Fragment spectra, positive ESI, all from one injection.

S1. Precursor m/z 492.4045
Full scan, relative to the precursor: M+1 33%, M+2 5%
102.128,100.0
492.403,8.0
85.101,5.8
Best ion formula, uncertain: C30H54NO4+. A better scan would help confirm this. (p = 0.72). It comes off at 6.6 min. CE 21.
Annotated peaks: 85.101 C6H13+; 102.128 C6H16N+; 492.403 C30H54NO4+ precursor
Candidates for C30H53NO4 [M+H]+, with the chance of each: CCCCCCNC(=O)CCC(C)C1CCC2C3C(O)CC4CC(O)CCC4(C)C3CC(O)C12C (0.30); CCCCCCNC(=O)CCC(C)C1CCC2C3C(O)C(O)C4CC(O)CCC4(C)C3CCC12C (in silico) (0.03); something else (0.67)

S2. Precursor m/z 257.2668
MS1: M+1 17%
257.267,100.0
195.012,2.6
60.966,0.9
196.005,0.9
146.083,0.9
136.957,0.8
Ion formula C16H34NO+; adduct and structure open. The selected precursor is its M+1 isotope peak. It comes off at 6.6 min. CE 21.

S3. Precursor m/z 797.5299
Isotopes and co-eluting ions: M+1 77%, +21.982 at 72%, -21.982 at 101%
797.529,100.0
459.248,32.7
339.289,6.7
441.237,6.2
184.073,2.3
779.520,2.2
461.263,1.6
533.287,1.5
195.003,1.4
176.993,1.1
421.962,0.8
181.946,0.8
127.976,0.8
Likely formula C42H79O10P ([M+Na]+, ion C42H79NaO10P+). Likely class: Glycerophospholipids. (p = 0.76). It comes off at 6.7 min. CE 21.
Annotated peaks: 195.003 C3H9NaO6P+; 339.289 C21H39O3+; 441.237 C21H39NaO6P+; 459.248 C21H41NaO7P+; 461.263 C21H43NaO7P+; 533.287 C26H46O9P+; 779.520 C42H77NaO9P+ (H2O lost); 797.529 C42H79NaO10P+ precursor

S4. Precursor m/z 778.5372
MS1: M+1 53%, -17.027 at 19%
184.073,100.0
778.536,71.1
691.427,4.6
Likely formula C44H76NO8P ([M+H]+, ion C44H77NO8P+). Likely class: Glycerophospholipids. (p = 0.93). It comes off at 6.7 min. CE 21.
Annotated peaks: 184.073 C5H15NO4P+; 778.536 C44H77NO8P+ precursor

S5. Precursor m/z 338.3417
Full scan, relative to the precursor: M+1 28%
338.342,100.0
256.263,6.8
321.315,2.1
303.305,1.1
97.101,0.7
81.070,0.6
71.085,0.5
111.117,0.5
Likely formula C22H43NO ([M+H]+, ion C22H44NO+). (p = 0.73). It comes off at 6.7 min. CE 21.
Annotated peaks: 71.085 C5H11+; 81.070 C6H9+; 97.101 C7H13+; 111.117 C8H15+; 256.263 C16H34NO+ (C6H10 lost); 303.305 C22H39+ (H2O + NH3 lost); 321.315 C22H41O+ (NH3 lost); 338.342 C22H44NO+ precursor
Candidates for C22H43NO [M+H]+, with the chance of each: N-cyclohexylhexadecanamide, CCCCCCCCCCCCCCCC(=O)NC1CCCCC1 (0.11); something else (0.89)

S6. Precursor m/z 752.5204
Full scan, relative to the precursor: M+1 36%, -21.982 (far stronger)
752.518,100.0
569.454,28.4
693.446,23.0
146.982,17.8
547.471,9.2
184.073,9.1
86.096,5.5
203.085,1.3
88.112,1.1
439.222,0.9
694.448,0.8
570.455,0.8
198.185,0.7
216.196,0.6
Likely formula C40H76NO8P ([M+Na]+, ion C40H76NNaO8P+). Likely class: Glycerophospholipids. (p = 0.81). It comes off at 6.7 min. CE 21.
Annotated peaks: 86.096 C5H12N+; 146.982 C2H5NaO4P+; 203.085 C16H11+; 547.471 C35H63O4+; 693.446 C37H67NaO8P+ (C3H9N lost); 752.518 C40H76NNaO8P+ precursor

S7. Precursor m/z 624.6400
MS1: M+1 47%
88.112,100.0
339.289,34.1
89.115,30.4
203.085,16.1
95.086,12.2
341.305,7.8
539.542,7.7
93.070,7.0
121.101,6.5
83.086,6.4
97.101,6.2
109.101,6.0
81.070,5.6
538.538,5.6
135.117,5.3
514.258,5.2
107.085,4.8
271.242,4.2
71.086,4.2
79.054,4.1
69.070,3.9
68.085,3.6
Formula: undetermined. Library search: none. It comes off at 6.7 min. CE 21.

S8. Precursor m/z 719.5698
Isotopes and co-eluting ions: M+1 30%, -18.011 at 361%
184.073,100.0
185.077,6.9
Likely formula C39H79N2O7P ([M+H]+, ion C39H80N2O7P+). (p = 0.81). It comes off at 6.7 min. CE 21.
Annotated peaks: 184.073 C5H15NO4P+

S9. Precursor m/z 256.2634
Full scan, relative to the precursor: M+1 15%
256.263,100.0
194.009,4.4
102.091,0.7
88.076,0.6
Ion formula C16H34NO+; adduct and structure open. May be an in-source fragment. It comes off at 6.7 min. CE 21.

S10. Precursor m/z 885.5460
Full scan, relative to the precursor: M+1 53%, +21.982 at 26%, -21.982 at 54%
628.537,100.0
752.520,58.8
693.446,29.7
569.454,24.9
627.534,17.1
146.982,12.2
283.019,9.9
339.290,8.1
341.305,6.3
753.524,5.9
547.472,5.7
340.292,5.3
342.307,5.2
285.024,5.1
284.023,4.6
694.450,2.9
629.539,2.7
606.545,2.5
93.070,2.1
Ion formula C45H83NaO13P+; adduct and structure open. This ion alone may not settle the call. (p = 0.96). It comes off at 6.7 min. CE 21.
Annotated peaks: 146.982 C2H5NaO4P+; 283.019 C6H13NaO9P+; 285.024 C11H9O9+; 339.290 C21H39O3+; 341.305 C21H41O3+; 547.472 C35H63O4+; 693.446 C37H67NaO8P+

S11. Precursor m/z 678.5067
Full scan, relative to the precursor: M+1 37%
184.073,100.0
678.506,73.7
Probably PC 28:0, C36H72NO8P, as [M+H]+. (p = 0.72). It comes off at 6.7 min. CE 21.
Annotated peaks: 184.073 C5H15NO4P+; 678.506 C36H73NO8P+ precursor

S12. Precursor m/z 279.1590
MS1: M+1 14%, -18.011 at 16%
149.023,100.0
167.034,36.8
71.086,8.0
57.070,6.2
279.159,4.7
Tentatively MEHP, CCCCC(CC)COC(=O)c1ccccc1C(=O)O (C16H22O4, [M+H]+). Likely class: Benzene and substituted derivatives. (p = 0.67). It comes off at 6.7 min. CE 21.
Annotated peaks: 57.070 C4H9+; 71.086 C5H11+; 149.023 C8H5O3+; 167.034 C8H7O4+; 279.159 C16H23O4+ precursor
Candidates for C16H22O4 [M+H]+, with the chance of each: MEHP, CCCCC(CC)COC(=O)c1ccccc1C(=O)O (0.67); Octyl hydrogen phthalate, CCCCCCCCOC(=O)c1ccccc1C(=O)O (0.04); something else (0.29)

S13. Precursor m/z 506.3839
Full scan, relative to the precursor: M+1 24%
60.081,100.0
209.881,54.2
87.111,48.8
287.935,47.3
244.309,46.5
Best ion formula, uncertain: C30H52NO5+. Some main peaks are unassigned, so the spectrum may be mixed. It comes off at 6.7 min. CE 21.

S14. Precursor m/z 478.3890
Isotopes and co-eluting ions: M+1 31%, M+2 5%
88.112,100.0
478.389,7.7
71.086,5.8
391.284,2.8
Best ion formula, uncertain: C29H52NO4+. (p = 0.78). It comes off at 6.8 min. CE 21.
Annotated peaks: 71.086 C5H11+; 88.112 C5H14N+; 478.389 C29H52NO4+ precursor

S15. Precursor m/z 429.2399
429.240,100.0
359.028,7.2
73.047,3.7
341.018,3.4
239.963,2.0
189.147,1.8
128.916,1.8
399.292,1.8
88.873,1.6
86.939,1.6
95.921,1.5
Reads as siloxane background ion. A better scan would help confirm this. (p = 0.93). It comes off at 6.8 min. CE 21.

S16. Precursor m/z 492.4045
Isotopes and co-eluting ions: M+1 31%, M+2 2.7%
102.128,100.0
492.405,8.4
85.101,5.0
Best ion formula, uncertain: C30H54NO4+. (p = 0.52). It comes off at 6.8 min. CE 21.
Annotated peaks: 85.101 C6H13+; 102.128 C6H16N+; 492.405 C30H54NO4+ precursor

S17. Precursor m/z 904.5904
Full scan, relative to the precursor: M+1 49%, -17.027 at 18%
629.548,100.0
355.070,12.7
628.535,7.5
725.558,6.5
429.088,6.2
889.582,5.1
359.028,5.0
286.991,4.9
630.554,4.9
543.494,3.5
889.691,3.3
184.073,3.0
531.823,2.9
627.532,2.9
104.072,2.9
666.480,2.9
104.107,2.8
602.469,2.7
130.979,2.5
Probably PI 38:4, C47H83O13P, as [M+NH4]+. This ion alone may not settle the call. (p = 0.75). It comes off at 6.8 min. CE 21.
Annotated peaks: 355.070 C18H13NO7+•; 629.548 C41H73O4+; 725.558 C42H77O9+

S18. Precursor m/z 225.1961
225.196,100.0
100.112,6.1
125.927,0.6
Likely formula C13H24N2O ([M+H]+, ion C13H25N2O+). A better scan would help confirm this. (p = 0.73). It comes off at 6.8 min. CE 21.
Annotated peaks: 100.112 C6H14N+; 225.196 C13H25N2O+ precursor
Candidates for C13H24N2O [M+H]+, with the chance of each: Dicyclohexylurea, O=C(NC1CCCCC1)NC1CCCCC1 (0.32); something else (0.68)

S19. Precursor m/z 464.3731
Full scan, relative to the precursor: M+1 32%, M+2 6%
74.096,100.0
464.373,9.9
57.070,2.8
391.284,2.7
Best ion formula, uncertain: C28H50NO4+. (p = 0.78). It comes off at 6.8 min. CE 21.
Annotated peaks: 74.096 C4H12N+; 464.373 C28H50NO4+ precursor

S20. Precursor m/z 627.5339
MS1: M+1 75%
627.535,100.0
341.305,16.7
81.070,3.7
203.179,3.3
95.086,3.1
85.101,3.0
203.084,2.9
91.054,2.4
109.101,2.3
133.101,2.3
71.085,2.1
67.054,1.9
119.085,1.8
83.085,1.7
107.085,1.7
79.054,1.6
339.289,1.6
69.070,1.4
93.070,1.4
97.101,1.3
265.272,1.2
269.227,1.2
Best ion formula, uncertain: C41H71O4+. It comes off at 6.8 min. CE 21.
Annotated peaks: 67.054 C5H7+; 69.070 C5H9+; 71.085 C5H11+; 79.054 C6H7+; 81.070 C6H9+; 83.085 C6H11+; 85.101 C6H13+; 91.054 C7H7+; 93.070 C7H9+; 95.086 C7H11+; 97.101 C7H13+; 107.085 C8H11+; 109.101 C8H13+; 119.085 C9H11+; 133.101 C10H13+; 203.179 C15H23+; 339.289 C21H39O3+; 341.305 C21H41O3+; 627.535 C41H71O4+ precursor

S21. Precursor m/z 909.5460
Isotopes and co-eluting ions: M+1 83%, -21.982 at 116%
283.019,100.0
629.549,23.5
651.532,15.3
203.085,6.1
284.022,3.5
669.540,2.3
Probably PI 38:4, C47H83O13P, as [M+Na]+. (p = 0.80). It comes off at 6.8 min. CE 21.
Annotated peaks: 203.085 C16H11+; 283.019 C6H13NaO9P+

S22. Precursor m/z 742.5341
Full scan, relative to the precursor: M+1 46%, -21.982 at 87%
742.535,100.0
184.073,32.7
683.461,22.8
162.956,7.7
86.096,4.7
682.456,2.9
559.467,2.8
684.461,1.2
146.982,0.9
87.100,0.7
Best ion formula, uncertain: C39H78NNaO8P+. Likely class: Glycerophospholipids. (p = 0.79). It comes off at 6.8 min. CE 21.
Annotated peaks: 86.096 C5H12N+; 683.461 C36H69NaO8P+ (C3H9N lost); 742.535 C39H78NNaO8P+ precursor

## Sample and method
Organism: Homo sapiens; human cytomegalovirus
MS platform: Thermo Orbitrap Exploris 240
Study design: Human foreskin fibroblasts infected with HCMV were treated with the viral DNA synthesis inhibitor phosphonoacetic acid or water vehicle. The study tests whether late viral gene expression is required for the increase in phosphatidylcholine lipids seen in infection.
Time: 72 hours post infection
Strain: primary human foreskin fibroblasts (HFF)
Dose: 100 ug/mL
Material: cultured primary fibroblast cells
Method: positive mode, reversed phase C18
Treatment: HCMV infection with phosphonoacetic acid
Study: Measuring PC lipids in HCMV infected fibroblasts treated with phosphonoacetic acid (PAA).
